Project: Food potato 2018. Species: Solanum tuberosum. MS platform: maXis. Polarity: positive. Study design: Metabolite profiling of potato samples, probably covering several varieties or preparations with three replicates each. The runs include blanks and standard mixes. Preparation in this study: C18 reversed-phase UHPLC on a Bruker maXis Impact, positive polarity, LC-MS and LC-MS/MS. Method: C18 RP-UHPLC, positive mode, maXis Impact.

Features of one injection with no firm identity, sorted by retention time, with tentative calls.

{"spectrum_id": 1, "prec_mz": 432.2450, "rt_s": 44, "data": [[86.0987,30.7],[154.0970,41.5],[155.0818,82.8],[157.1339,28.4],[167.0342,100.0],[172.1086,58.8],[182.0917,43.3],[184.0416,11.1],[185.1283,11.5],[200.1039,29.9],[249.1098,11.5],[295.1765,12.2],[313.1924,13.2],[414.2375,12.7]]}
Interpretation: Ion C18H34N5O7+, likely [M+H]+ of C18H33N5O7; structure open. (p = 0.90).
Ranked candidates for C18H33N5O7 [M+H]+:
  CC(C)CC(NC(=O)C(C)NC(=O)C(N)CCC(N)=O)C(=O)NC(C(=O)O)C(C)O (in silico) (0.12)
  CCC(C)C(NC(=O)C(C)NC(=O)C(N)CCC(N)=O)C(=O)NC(C(=O)O)C(C)O (in silico) (0.04)
  not listed (0.84)
Peaks:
  200.1039 C8H14N3O3+
  185.1283 C9H17N2O2+
  182.0917 C8H12N3O2+
  172.1086 C7H14N3O2+
  167.0342 C8H7O4+
  157.1339 C8H17N2O+
  155.0818 C7H11N2O2+
  154.0970 C7H12N3O+

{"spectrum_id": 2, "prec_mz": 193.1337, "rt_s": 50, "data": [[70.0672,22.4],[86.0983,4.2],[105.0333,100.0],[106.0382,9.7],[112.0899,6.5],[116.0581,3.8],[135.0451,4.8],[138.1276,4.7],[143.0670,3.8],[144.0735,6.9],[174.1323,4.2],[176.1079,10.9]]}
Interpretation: Ion C11H17N2O+, likely [M+H]+ of C11H16N2O; structure open. Class: Benzene and substituted derivatives. A better scan would help confirm this. (p = 0.91).
Ranked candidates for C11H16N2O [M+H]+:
  Aminobutyl benzamide, NCCCCNC(=O)c1ccccc1 (0.30)
  not listed (0.70)
Peaks:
  176.1079 C11H14NO+ loss of NH3
  138.1276 C9H16N+ loss of C2HNO
  105.0333 C7H5O+ loss of C4H12N2

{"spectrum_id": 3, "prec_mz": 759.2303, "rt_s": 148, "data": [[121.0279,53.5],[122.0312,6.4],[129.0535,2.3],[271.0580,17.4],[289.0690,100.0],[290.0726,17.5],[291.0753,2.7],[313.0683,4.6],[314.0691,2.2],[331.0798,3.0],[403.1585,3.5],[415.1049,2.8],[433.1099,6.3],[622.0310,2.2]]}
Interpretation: Ion formula probably C33H43O20+. This ion alone may not settle the call.

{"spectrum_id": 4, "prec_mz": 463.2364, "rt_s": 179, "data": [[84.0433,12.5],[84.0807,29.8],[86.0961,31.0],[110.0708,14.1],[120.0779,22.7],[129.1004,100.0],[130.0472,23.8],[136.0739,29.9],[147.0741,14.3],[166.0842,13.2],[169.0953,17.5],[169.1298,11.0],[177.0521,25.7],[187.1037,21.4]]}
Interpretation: Small ions: 110.0708 C5H8N3+, 86.0961 C5H12N+, 84.0807 C5H10N+.

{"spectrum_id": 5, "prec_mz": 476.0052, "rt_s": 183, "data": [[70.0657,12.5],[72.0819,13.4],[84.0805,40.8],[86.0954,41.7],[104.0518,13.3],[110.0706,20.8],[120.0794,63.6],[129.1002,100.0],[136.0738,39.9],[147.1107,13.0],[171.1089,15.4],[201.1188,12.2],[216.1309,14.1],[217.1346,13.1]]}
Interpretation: Small ions: 110.0706 C5H8N3+, 84.0805 C5H10N+, 70.0657 C4H8N+.

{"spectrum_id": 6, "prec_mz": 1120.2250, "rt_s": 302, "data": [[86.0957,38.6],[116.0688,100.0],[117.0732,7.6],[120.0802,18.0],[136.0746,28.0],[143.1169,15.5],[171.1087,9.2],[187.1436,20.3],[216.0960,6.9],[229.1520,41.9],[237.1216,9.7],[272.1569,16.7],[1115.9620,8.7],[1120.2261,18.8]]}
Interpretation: Small ions: 86.0957 C5H12N+.
